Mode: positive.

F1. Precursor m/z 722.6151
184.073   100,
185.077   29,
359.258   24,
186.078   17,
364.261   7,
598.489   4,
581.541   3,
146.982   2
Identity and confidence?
Best ion formula, uncertain: C39H85N3O6P+. Another ion of the same compound would help confirm this. Confidence 0.85. The spectrum may be mixed. tR 433 s. CE 23.
Peak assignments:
  m/z 364.261 C18H39NO4P+
  m/z 359.258 C23H35O3+
  m/z 184.073 C5H15NO4P+

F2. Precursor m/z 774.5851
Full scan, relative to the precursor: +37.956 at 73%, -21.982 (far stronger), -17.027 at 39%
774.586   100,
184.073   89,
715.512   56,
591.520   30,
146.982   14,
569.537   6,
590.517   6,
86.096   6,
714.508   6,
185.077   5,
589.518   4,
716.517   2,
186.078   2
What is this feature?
Neutral losses: C3H9N to 715.512. tR 435 s. CE 23.

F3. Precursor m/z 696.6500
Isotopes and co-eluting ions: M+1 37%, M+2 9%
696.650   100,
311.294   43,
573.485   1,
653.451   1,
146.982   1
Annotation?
Best ion formula, uncertain: C43H86NO5+. Confidence 0.76. tR 442 s. CE 23.
Structure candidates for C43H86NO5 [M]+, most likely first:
  2-hydroxyethyl-methyl-bis(2-octadecanoyloxyethyl)azanium, CCCCCCCCCCCCCCCCCC(=O)OCC[N+](C)(CCO)CCOC(=O)CCCCCCCCCCCCCCCCC: 0.27
  something else: 0.73
Peak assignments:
  m/z 696.650 C43H86NO5+ precursor
  m/z 311.294 C20H39O2+

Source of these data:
Source: Homo sapiens
Instrument: Thermo Orbitrap Exploris 240
Study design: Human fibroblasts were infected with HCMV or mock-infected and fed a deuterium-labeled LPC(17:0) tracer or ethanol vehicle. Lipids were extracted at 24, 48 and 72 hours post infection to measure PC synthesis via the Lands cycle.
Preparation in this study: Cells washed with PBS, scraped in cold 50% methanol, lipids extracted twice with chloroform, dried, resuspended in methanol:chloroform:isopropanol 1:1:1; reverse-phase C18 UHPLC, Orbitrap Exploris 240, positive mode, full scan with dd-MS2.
Treatment: mock infection
Time: 24 hours post infection
Material: cultured fibroblast cells
Strain: HFF-hTERT fibroblasts
Dataset: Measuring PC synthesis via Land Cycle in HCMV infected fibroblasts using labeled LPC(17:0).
